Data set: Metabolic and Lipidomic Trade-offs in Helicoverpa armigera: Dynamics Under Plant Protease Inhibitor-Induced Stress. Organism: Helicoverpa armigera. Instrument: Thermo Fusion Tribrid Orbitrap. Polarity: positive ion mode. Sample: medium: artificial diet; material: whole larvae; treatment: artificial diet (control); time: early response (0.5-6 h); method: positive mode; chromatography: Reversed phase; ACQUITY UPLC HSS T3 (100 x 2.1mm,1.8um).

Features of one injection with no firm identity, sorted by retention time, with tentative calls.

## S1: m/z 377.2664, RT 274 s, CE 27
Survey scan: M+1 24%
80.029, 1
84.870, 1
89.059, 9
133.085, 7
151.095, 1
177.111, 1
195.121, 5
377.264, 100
Small ions: 133.085 C6H13O3+, 89.059 C4H9O2+.

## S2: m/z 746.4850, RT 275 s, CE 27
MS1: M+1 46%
89.059, 44
133.085, 56
149.035, 6
173.080, 14 C8H13O4+
177.111, 22
202.122, 5 C13H16NO+
254.008, 5
259.168, 7 C17H23O2+
267.121, 19 C14H19O5+
282.958, 6
321.131, 47 C17H21O6+
323.183, 18 C18H27O5+
339.140, 28
348.751, 5
377.194, 42 C21H29O6+
395.203, 47 C21H31O7+
415.173, 36 C23H27O7+
421.508, 6
451.265, 7 C25H39O7+
459.797, 6
471.235, 21 C27H35O7+
487.193, 100
505.203, 13 C26H33O10+
527.297, 46 C31H43O7+
543.256, 68
551.146, 7
599.317, 78
655.381, 11
711.445, 8 C42H63O9+
743.064, 7
Tentative composition C42H68NO10+. Estimated probability 0.61.

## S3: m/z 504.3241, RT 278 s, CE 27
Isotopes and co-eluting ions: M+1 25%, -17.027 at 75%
103.117, 1
111.080, 1
133.100, 10 C10H13+
134.104, 7
149.095, 2
150.098, 2
171.100, 3
172.103, 2
186.914, 1
319.107, 5 C17H20O4P+
375.169, 100 C21H28O4P+
406.005, 1
431.196, 1
431.232, 67 C25H36O4P+
431.266, 2
487.294, 23 C29H44O4P+
Tentative composition C29H47NO4P+. Estimated probability 0.59.
Possible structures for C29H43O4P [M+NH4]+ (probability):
  CC(C)(C)c1cc2c(c(C(C)(C)C)c1)OP(=O)(O)Oc1c(cc(C(C)(C)C)cc1C(C)(C)C)C2 (29%)
  other (71%)

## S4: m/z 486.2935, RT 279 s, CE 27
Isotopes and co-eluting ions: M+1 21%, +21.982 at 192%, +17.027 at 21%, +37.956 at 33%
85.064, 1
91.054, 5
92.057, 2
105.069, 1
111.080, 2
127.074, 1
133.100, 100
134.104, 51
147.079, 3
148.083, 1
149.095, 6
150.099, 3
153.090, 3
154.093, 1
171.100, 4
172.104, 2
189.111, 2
[M+H]+ of C29H40O6; best candidate, uncertain: CCCc1ccc(C2OC(C(O)CO)C3OC(c4ccc(CCC)cc4)OC(CCC)C3O2)cc1. Likely class: Benzene and substituted derivatives. The selected precursor is its M+1 isotope peak. Estimated probability 0.69.

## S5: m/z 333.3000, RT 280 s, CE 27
85.101, 100 C6H13+
89.059, 63
117.090, 19 C6H13O2+
133.085, 13
135.002, 18
151.095, 31 C6H15O4+
184.036, 11
203.126, 11
285.968, 11
Tentatively 2-[2-(2-tridecoxyethoxy)ethoxy]ethanol, CCCCCCCCCCCCCOCCOCCOCCO or a related isomer (C19H40O4, [M+H]+). Estimated probability 0.50. The spectrum may be mixed.
Possible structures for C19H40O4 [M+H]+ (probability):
  1-[1-(1-decoxypropan-2-yloxy)propan-2-yloxy]propan-2-ol, CCCCCCCCCCOCC(C)OCC(C)OCC(C)O (26%)
  2-[2-(2-tridecoxyethoxy)ethoxy]ethanol, CCCCCCCCCCCCCOCCOCCOCCO (11%)
  CC(CO)OCC(C)OCC(C)OC(C)(C)C(C)CC(C)(C)C (3%)
  other (60%)

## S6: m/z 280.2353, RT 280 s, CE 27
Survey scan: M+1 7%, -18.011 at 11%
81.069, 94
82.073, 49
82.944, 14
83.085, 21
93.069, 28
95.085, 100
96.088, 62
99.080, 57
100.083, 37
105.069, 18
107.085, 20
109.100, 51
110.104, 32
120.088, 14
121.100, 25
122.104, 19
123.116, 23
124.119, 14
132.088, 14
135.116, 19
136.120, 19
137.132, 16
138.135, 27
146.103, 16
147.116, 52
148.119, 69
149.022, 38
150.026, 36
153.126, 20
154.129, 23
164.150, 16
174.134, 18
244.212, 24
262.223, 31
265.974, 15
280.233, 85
Composition C18H31O2+; not identified further. The selected precursor is its M+1 isotope peak.

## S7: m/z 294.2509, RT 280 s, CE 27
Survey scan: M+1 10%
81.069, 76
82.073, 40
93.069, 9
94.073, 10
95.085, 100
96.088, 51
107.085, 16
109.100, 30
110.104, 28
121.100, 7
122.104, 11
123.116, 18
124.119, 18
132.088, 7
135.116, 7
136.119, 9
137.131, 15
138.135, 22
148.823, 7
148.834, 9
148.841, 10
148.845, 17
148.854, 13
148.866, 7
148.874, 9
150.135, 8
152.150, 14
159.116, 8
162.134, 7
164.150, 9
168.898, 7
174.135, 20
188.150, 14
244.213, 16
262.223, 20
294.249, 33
Composition C19H33O2+; not identified further. The selected precursor is its M+1 isotope peak.

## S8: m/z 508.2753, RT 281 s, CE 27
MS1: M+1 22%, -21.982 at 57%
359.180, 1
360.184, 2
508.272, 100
[M+Na]+ of C29H40O6, probably CCCc1ccc(C2OC(C(O)CO)C3OC(c4ccc(CCC)cc4)OC(CCC)C3O2)cc1. The selected precursor is its M+1 isotope peak. Estimated probability 0.75.

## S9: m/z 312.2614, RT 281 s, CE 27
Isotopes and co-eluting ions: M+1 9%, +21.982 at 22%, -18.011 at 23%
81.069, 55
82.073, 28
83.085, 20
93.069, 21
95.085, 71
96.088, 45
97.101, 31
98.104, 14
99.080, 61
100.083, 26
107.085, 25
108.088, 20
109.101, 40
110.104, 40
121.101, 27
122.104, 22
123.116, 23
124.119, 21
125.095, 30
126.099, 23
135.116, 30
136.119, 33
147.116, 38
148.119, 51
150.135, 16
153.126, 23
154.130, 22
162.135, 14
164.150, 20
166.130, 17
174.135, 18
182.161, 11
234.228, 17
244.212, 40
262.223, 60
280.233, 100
Composition C19H35O3+; not identified further. The selected precursor is its M+1 isotope peak.

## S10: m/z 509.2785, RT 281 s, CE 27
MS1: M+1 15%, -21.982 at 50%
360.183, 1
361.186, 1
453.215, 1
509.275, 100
Tentative composition C29H40NaO6+. The selected precursor is its M+2 isotope peak.

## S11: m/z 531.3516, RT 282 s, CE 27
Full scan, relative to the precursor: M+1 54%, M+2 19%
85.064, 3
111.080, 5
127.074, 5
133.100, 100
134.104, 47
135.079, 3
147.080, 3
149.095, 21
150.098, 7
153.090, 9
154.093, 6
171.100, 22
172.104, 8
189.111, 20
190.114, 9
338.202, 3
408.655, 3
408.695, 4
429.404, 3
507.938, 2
Likely formula C31H44O6 ([M+NH4]+, ion C31H48NO6+). Likely class: Benzene and substituted derivatives. The selected precursor is its M+1 isotope peak. Estimated probability 0.84.

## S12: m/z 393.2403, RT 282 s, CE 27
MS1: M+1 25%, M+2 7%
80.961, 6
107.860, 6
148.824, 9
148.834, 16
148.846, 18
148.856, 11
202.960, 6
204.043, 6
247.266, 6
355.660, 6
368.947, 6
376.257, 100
Composition C21H38KO4+; not identified further. Another ion of the same compound would help confirm this. Much of the strong signal is not assigned to this ion.

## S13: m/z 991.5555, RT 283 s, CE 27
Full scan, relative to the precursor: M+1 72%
507.268, 100 C29H40NaO6+
[2M+Na]+ of C29H40O6; best candidate, uncertain: CCCc1ccc(C2OC(C(O)CO)C3OC(c4ccc(CCC)cc4)OC(CCC)C3O2)cc1. Another ion of the same compound would help confirm this. Estimated probability 0.69.

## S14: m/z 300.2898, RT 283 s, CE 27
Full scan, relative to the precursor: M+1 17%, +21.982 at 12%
81.069, 13 C6H9+
83.085, 7 C6H11+
85.101, 12 C6H13+
89.059, 7
95.085, 19 C7H11+
97.969, 5
109.101, 17 C8H13+
123.116, 7 C9H15+
137.132, 5 C10H17+
164.920, 8
239.236, 5 C16H31O+
245.816, 4
250.189, 6
282.277, 37 C18H36NO+
283.261, 100 C18H35O2+
300.288, 32 C18H38NO2+ precursor
[M+H]+ of C18H37NO2; probably Palmitoylethanolamide, CCCCCCCCCCCCCCCC(=O)NCCO or a near isomer. Likely class: Organonitrogen compounds. Estimated probability 0.75.
Possible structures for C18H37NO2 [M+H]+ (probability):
  Palmitoylethanolamide, CCCCCCCCCCCCCCCC(=O)NCCO (75%)
  2-aminoethyl hexadecanoate, CCCCCCCCCCCCCCCC(=O)OCCN (4%)
  other (21%)

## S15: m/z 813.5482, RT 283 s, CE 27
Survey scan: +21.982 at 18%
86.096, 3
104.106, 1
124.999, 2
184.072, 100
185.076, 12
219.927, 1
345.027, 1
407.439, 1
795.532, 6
Composition C44H79NO10P+; not identified further. The selected precursor is its M+1 isotope peak. Estimated probability 0.95.

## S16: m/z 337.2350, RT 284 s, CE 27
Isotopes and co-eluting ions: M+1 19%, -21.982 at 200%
81.070, 1 C6H9+
93.069, 1 C7H9+
95.085, 1 C7H11+
109.064, 1 C7H9O+
111.080, 1 C7H11O+
133.100, 1 C10H13+
149.095, 4 C10H13O+
153.090, 1 C9H13O2+
171.100, 1 C9H15O3+
337.232, 100 C18H34NaO4+ precursor
[M+Na]+ of C18H34O4, probably Dibutyl sebacate, CCCCOC(=O)CCCCCCCCC(=O)OCCCC. Likely class: Fatty Acyls. Another ion of the same compound would help confirm this. Estimated probability 0.83.
